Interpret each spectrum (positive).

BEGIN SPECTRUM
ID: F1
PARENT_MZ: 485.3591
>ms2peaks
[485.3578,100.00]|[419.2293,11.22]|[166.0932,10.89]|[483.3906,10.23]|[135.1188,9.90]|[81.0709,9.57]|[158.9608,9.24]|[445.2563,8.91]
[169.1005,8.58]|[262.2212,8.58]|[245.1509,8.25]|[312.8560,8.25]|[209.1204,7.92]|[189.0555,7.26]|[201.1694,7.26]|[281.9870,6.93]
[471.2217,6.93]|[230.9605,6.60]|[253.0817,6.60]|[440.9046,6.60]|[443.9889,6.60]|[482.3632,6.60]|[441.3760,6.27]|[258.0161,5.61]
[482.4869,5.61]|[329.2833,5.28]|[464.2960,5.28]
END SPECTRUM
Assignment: Ion formula C29H50NaO4+; adduct and structure open. This ion alone may not settle the call. RT = 7.8 min

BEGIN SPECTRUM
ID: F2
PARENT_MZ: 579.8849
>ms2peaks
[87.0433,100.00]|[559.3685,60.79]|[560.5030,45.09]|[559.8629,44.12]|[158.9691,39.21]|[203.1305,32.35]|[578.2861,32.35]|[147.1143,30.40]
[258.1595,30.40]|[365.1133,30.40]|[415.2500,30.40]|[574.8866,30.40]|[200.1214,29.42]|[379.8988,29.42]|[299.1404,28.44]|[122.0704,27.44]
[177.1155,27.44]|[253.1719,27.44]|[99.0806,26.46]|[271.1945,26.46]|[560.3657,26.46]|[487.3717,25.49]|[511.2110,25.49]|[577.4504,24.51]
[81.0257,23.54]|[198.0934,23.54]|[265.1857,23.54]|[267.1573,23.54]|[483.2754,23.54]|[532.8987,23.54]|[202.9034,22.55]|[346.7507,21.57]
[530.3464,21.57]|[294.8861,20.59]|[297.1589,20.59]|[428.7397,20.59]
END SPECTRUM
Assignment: Low-mass fragments fit 122.0704 C6H8N3+, 99.0806 C6H11O+, 87.0433 C4H7O2+. No confident formula. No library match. RT = 7.8 min

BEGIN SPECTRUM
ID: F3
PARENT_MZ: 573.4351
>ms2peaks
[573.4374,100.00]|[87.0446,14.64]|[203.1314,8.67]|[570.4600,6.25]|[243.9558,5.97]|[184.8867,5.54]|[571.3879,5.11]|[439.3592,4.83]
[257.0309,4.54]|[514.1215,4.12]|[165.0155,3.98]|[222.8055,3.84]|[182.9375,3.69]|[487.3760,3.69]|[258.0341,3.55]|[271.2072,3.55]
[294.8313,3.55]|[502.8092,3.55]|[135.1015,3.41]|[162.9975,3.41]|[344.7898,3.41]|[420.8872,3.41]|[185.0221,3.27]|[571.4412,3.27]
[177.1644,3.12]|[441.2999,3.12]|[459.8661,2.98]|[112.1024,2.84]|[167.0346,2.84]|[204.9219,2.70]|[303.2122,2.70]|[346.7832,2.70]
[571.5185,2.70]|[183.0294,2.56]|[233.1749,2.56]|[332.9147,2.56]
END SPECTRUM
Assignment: Tentative composition C32H61O8+. RT = 7.9 min

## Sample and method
Species: Homo sapiens
MS platform: maXis
Material: feces
Study: Danone fermentation study
Accession: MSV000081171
